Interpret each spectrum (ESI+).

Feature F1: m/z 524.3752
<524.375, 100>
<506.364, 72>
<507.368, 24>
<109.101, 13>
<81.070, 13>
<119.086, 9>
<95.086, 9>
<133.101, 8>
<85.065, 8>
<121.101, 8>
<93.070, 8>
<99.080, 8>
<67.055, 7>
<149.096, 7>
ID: Precursor loses H2O to 506.364. Ion formula probably C33H50NO4+. A better scan would help confirm this. (p = 0.73). Retention 4.3 min.

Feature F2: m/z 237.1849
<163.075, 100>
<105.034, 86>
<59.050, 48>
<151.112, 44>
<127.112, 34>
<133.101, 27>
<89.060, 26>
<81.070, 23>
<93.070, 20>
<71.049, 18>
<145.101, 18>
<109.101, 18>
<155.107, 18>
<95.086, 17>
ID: Ion C15H25O2+, likely [M+H]+ of C15H24O2; structure open. (p = 0.94). Retention 4.3 min.

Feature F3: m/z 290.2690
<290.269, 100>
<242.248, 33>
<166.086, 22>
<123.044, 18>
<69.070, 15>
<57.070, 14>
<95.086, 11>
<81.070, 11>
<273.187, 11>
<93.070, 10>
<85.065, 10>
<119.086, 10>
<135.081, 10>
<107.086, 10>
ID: Ion formula C16H36NO3+; adduct and structure open. A better scan would help confirm this. (p = 0.96). Retention 4.3 min.
Candidates for C16H36NO3 [M]+, with the chance of each: dodecyl-hydroxy-bis(2-hydroxyethyl)azanium, CCCCCCCCCCCC[N+](O)(CCO)CCO: 0.30; something else: 0.70

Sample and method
Organism or sample type: Homo sapiens
Acquired on: Q Exactive
Study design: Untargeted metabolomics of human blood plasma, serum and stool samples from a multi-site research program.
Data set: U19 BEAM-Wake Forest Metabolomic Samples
Keywords: Serum, Plasma, Fecal
